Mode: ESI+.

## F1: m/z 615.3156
	146.058/77 [C7H9NNaO+]
	188.068/34
	190.084/38
	202.084/606 [C10H13NNaO2+]
	281.162/38
	313.153/1000 [C16H22N2NaO3+]
	325.153/305 [C17H22N2NaO3+]
	615.315/263 [C33H44N4NaO6+ (precursor)]
Call: [M+Na]+ of C33H44N4O6, probably Urobilinogen, CCC1=C(C)C(Cc2[nH]c(Cc3[nH]c(CC4NC(=O)C(C)=C4CC)c(C)c3CCC(=O)O)c(CCC(=O)O)c2C)NC1=O. Class: Tetrapyrroles and derivatives. Confidence 0.74. tR 4.5 min.
Ranked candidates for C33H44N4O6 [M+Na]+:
- 74% Urobilinogen, CCC1=C(C)C(Cc2[nH]c(Cc3[nH]c(CC4NC(=O)C(C)=C4CC)c(C)c3CCC(=O)O)c(CCC(=O)O)c2C)NC1=O
- 8% CCC1=C(C)C(Cc2[nH]c(Cc3[nH]c(CC4NC(=O)C(CC)=C4C)c(C)c3CCC(=O)O)c(CCC(=O)O)c2C)NC1=O
- 18% none of these

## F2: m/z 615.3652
	146.060/64 [C9H8NO+]
	162.055/691 [C9H8NO2+]
	190.050/340 [C10H8NO3+]
	208.061/1000 [C10H10NO4+]
	355.264/321 [C24H35O2+]
Call: Ion formula probably C34H51N2O8+. Class: Steroids and steroid derivatives. Confidence 0.65. tR 5.2 min.

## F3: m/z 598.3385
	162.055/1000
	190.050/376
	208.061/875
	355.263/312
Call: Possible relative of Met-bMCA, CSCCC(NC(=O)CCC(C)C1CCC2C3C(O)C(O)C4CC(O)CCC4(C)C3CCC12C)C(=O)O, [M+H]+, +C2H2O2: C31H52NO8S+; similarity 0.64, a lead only. Candidate ion formulas, none certain: C34H48NO8+, score 0.84. Assuming C34H48NO8+: assigned ions: 355.263 C24H35O2+, 208.061 C10H10NO4+, 190.050 C10H8NO3+, 162.055 C9H8NO2+. tR 5.3 min.

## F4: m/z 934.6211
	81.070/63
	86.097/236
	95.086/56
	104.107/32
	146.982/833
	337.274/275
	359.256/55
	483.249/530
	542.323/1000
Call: By mass alone: 95.086 C7H11+, 86.097 C5H12N+, 81.070 C6H9+. Commonly read as 86.097 (leucine or isoleucine immonium), though other structures fit. tR 5.5 min.

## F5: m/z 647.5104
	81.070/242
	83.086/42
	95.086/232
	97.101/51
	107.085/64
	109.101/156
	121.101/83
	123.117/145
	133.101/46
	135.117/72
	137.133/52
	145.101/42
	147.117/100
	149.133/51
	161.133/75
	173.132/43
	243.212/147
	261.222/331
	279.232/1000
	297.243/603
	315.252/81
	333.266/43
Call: Candidate ion formulas, none certain: C36H71O9+, score 0.82; C37H67N4O5+, score 0.14. Top candidate: [M+H]+ of C36H70O9. Assuming C36H71O9+: fragments: 315.252 C18H35O4+, 297.243 C18H33O3+, 279.232 C18H31O2+, 261.222 C18H29O+, 243.212 C18H27+, 173.132 C13H17+, 161.133 C12H17+, 149.133 C11H17+, 147.117 C11H15+, 145.101 C11H13+, 137.133 C10H17+, 135.117 C10H15+, 133.101 C10H13+, 123.117 C9H15+, 121.101 C9H13+, 109.101 C8H13+, 107.085 C8H11+, 97.101 C7H13+, 95.086 C7H11+, 83.086 C6H11+, 81.070 C6H9+. tR 5.5 min.

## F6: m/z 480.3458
	86.097/444 [C5H12N+]
	104.107/1000 [C5H14NO+]
	125.000/288 [C2H6O4P+]
	181.026/165 [C5H10O5P+]
	184.073/387 [C5H15NO4P+]
	240.100/167 [C8H19NO5P+]
	308.296/36
	343.224/82 [C15H36O6P+]
	344.226/600
	344.268/36
	480.346/999 [C24H51NO6P+ (precursor)]
Call: Likely formula C24H50NO6P ([M+H]+, ion C24H51NO6P+). Class: Glycerophospholipids. Confidence 0.98. tR 6.3 min.

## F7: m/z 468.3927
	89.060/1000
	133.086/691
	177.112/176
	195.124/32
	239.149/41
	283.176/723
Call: By mass alone: 133.086 C6H13O3+, 89.060 C4H9O2+. Commonly read as 133.086 (polyethylene glycol unit), 89.060 (polyethylene glycol unit), though other structures fit. tR 6.8 min.

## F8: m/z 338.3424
	81.070/288 [C6H9+]
	83.086/431 [C6H11+]
	85.101/132 [C6H13+]
	93.070/109 [C7H9+]
	95.086/358 [C7H11+]
	97.065/96 [C6H9O+]
	97.101/436 [C7H13+]
	100.076/107 [C5H10NO+]
	107.085/126 [C8H11+]
	109.101/186 [C8H13+]
	111.081/131 [C7H11O+]
	111.117/195 [C8H15+]
	114.091/156 [C6H12NO+]
	121.101/166 [C9H13+]
	123.117/89 [C9H15+]
	135.117/214 [C10H15+]
	149.133/177 [C11H17+]
	163.149/114 [C12H19+]
	177.164/95 [C13H21+]
	303.306/259 [C22H39+ (loss of H2O + NH3)]
	321.316/364 [C22H41O+ (loss of NH3)]
	338.342/1000 [C22H44NO+ (precursor)]
Call: Likely formula C22H43NO ([M+H]+, ion C22H44NO+). Class: Fatty Acyls. Confidence 0.96. tR 6.9 min.

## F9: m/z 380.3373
	89.060/809
	107.070/45 [C4H11O3+]
	123.044/38
	133.086/473
	151.097/76 [C6H15O4+]
	177.113/78
	195.123/1000 [C8H19O5+]
	362.279/32
	380.332/56
Call: Tentatively 3,6,9,12-Tetraoxatetracosan-1-ol, CCCCCCCCCCCCOCCOCCOCCOCCO or a related isomer (C20H42O5, [M+NH4]+). Class: Organooxygen compounds. Confidence 0.69. tR 6.9 min.
Ranked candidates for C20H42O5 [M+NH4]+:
- 69% 3,6,9,12-Tetraoxatetracosan-1-ol, CCCCCCCCCCCCOCCOCCOCCOCCO
- 9% 2-[2-[2-(2-dodecan-2-yloxyethoxy)ethoxy]ethoxy]ethanol, CCCCCCCCCCC(C)OCCOCCOCCOCCO
- 6% 2-[2-[2-(2-dodecan-3-yloxyethoxy)ethoxy]ethoxy]ethanol, CCCCCCCCCC(CC)OCCOCCOCCOCCO
- 16% none of these

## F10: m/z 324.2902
	79.055/71 [C6H7+]
	81.070/547 [C6H9+]
	83.086/144 [C6H11+]
	93.070/113 [C7H9+]
	95.086/510 [C7H11+]
	97.101/75 [C7H13+]
	105.070/74 [C8H9+]
	107.086/99 [C8H11+]
	109.101/264 [C8H13+]
	119.086/84 [C9H11+]
	121.101/118 [C9H13+]
	123.117/139 [C9H15+]
	133.101/104 [C10H13+]
	135.117/64 [C10H15+]
	147.117/88 [C11H15+]
	149.133/58 [C11H17+]
	161.133/70 [C12H17+]
	245.228/166 [C18H29+ (loss of C2H9NO2)]
	263.238/106 [C18H31O+ (loss of C2H7NO)]
	306.280/340 [C20H36NO+ (loss of H2O)]
	307.264/338 [C20H35O2+ (loss of NH3)]
	324.291/1000 [C20H38NO2+ (precursor)]
Call: Likely formula C20H37NO2 ([M+H]+, ion C20H38NO2+). Confidence 0.97. tR 6.9 min.

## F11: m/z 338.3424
	81.070/296 [C6H9+]
	83.086/445 [C6H11+]
	85.102/130 [C6H13+]
	95.086/371 [C7H11+]
	97.065/125 [C6H9O+]
	97.101/385 [C7H13+]
	100.076/132 [C5H10NO+]
	109.101/187 [C8H13+]
	111.081/139 [C7H11O+]
	111.117/216 [C8H15+]
	114.092/139 [C6H12NO+]
	121.102/225 [C9H13+]
	123.117/117 [C9H15+]
	125.096/120 [C8H13O+]
	128.107/96 [C7H14NO+]
	135.117/229 [C10H15+]
	139.112/86 [C9H15O+]
	149.133/181 [C11H17+]
	163.148/108 [C12H19+]
	303.305/300 [C22H39+ (loss of H2O + NH3)]
	321.315/378 [C22H41O+ (loss of NH3)]
	338.342/1000 [C22H44NO+ (precursor)]
Call: Likely formula C22H43NO ([M+H]+, ion C22H44NO+). Class: Fatty Acyls. Confidence 0.98. tR 7.0 min.

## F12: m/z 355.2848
	79.054/130 [C6H7+]
	81.070/1000 [C6H9+]
	83.086/304 [C6H11+]
	93.070/230 [C7H9+]
	95.086/969 [C7H11+]
	97.101/209 [C7H13+]
	107.086/260 [C8H11+]
	109.101/584 [C8H13+]
	119.086/186 [C9H11+]
	121.101/415 [C9H13+]
	123.117/350 [C9H15+]
	133.101/295 [C10H13+]
	135.117/246 [C10H15+]
	137.133/181 [C10H17+]
	147.117/234 [C11H15+]
	149.133/259 [C11H17+]
	161.133/258 [C12H17+]
	163.148/247 [C12H19+]
	175.148/271 [C13H19+]
	245.227/761 [C18H29+]
	263.237/718 [C18H31O+ (loss of C3H8O3)]
	337.274/575 [C21H37O3+ (loss of H2O)]
Call: Likely formula C21H38O4 ([M+H]+, ion C21H39O4+). Confidence 0.95. tR 7.1 min.

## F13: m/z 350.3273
	89.060/673
	107.070/43 [C4H11O3+]
	133.086/135
	151.097/1000 [C6H15O4+]
Call: Tentatively 2-[2-(2-tridecoxyethoxy)ethoxy]ethanol, CCCCCCCCCCCCCOCCOCCOCCO or a related isomer (C19H40O4, [M+NH4]+). Class: Organooxygen compounds. Confidence 0.50. tR 7.2 min.
Ranked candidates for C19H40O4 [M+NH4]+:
- 50% 2-[2-(2-tridecoxyethoxy)ethoxy]ethanol, CCCCCCCCCCCCCOCCOCCOCCO
- 9% 2-[2-(2-tridecan-2-yloxyethoxy)ethoxy]ethanol, CCCCCCCCCCCC(C)OCCOCCOCCO
- 41% none of these

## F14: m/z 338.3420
	81.070/340 [C6H9+]
	83.086/450 [C6H11+]
	85.101/108 [C6H13+]
	93.070/135 [C7H9+]
	95.086/340 [C7H11+]
	97.065/107 [C6H9O+]
	97.101/492 [C7H13+]
	100.076/151 [C5H10NO+]
	107.086/137 [C8H11+]
	109.101/234 [C8H13+]
	111.081/160 [C7H11O+]
	111.117/232 [C8H15+]
	114.092/185 [C6H12NO+]
	121.101/189 [C9H13+]
	123.117/131 [C9H15+]
	128.107/108 [C7H14NO+]
	135.117/253 [C10H15+]
	149.133/221 [C11H17+]
	163.148/125 [C12H19+]
	303.305/324 [C22H39+ (loss of H2O + NH3)]
	321.315/418 [C22H41O+ (loss of NH3)]
	338.342/1000 [C22H44NO+ (precursor)]
Call: Likely formula C22H43NO ([M+H]+, ion C22H44NO+). Class: Fatty Acyls. Confidence 0.98. tR 7.2 min.

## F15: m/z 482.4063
	89.060/1000
	133.086/709
	177.112/197
	195.123/40
	239.150/52 [C10H23O6+]
	283.175/626 [C12H27O7+]
Call: Likely formula C25H52O7 ([M+NH4]+, ion C25H56NO7+). Class: Organooxygen compounds. Confidence 0.89. tR 7.2 min.
Ranked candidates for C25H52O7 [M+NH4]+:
- 27% CCCCCCCCCCCCCOCCOCCOCCOCCOCCOCCO
- 8% CCCCCCCCCCCC(C)OCCOCCOCCOCCOCCOCCO (in silico)
- 65% none of these

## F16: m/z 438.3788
	89.060/1000
	133.086/791
	151.097/63 [C6H15O4+]
	177.112/101
	195.123/71 [C8H19O5+]
	239.149/993 [C10H23O6+]
Call: Likely formula C23H48O6 ([M+NH4]+, ion C23H52NO6+). Class: Organooxygen compounds. Confidence 0.89. tR 7.3 min.
Ranked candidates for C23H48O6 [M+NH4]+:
- 20% 2-[2-[2-[2-(2-tridecoxyethoxy)ethoxy]ethoxy]ethoxy]ethanol, CCCCCCCCCCCCCOCCOCCOCCOCCOCCO
- 11% CCCCCCCCCCCC(C)OCCOCCOCCOCCOCCO (in silico)
- 69% none of these

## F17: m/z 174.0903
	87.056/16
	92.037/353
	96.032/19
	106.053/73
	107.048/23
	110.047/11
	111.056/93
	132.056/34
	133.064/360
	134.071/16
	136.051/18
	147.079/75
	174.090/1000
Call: Neutral losses: HCN to 147.079. By mass alone: 132.056 C7H6N3+. tR 7.4 min.

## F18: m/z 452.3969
	89.060/1000
	133.086/825
	151.097/70 [C6H15O4+]
	177.112/107
	195.123/50 [C8H19O5+]
	239.149/919 [C10H23O6+]
Call: [M+NH4]+ of C24H50O6; probably CCCCCCCCCCCCCCOCCOCCOCCOCCOCCO or a near isomer. Class: Organooxygen compounds. Confidence 0.75. tR 7.4 min.
Ranked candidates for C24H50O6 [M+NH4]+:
- 75% CCCCCCCCCCCCCCOCCOCCOCCOCCOCCO
- 25% none of these

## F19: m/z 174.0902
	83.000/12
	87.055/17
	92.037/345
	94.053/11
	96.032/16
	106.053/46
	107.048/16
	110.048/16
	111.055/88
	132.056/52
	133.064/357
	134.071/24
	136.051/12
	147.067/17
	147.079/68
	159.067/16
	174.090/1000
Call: Neutral losses: HCN to 147.079. By mass alone: 134.071 C7H8N3+, 132.056 C7H6N3+. tR 7.4 min.

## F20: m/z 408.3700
	89.060/858
	107.070/56 [C4H11O3+]
	133.086/468
	151.097/62 [C6H15O4+]
	177.112/111
	195.123/1000 [C8H19O5+]
	408.368/192 [C22H50NO5+ (precursor)]
Call: Tentatively 2-[2-[2-(2-tetradecoxyethoxy)ethoxy]ethoxy]ethanol, CCCCCCCCCCCCCCOCCOCCOCCOCCO or a related isomer (C22H46O5, [M+NH4]+). Class: Organooxygen compounds. Confidence 0.65. tR 7.5 min.
Ranked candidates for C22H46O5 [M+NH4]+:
- 65% 2-[2-[2-(2-tetradecoxyethoxy)ethoxy]ethoxy]ethanol, CCCCCCCCCCCCCCOCCOCCOCCOCCO
- 35% none of these

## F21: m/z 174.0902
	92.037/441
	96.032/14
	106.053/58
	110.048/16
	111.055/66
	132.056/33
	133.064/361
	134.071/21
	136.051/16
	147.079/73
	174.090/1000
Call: Neutral losses: HCN to 147.079. By mass alone: 132.056 C7H6N3+. tR 7.5 min.

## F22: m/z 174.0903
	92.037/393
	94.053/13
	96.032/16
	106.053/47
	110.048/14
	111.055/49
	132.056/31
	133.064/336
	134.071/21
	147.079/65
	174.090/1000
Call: Neutral losses: HCN to 147.079. By mass alone: 134.071 C7H8N3+, 132.056 C7H6N3+. tR 7.7 min.

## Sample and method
Organism or sample type: Mus musculus
Instrument: Q Exactive
Extract: 50% methanol in water
Method: LC-MS/MS positive mode, Q Exactive, C18
Material: feces
Dataset: Sex differences in HCC mouse fecal
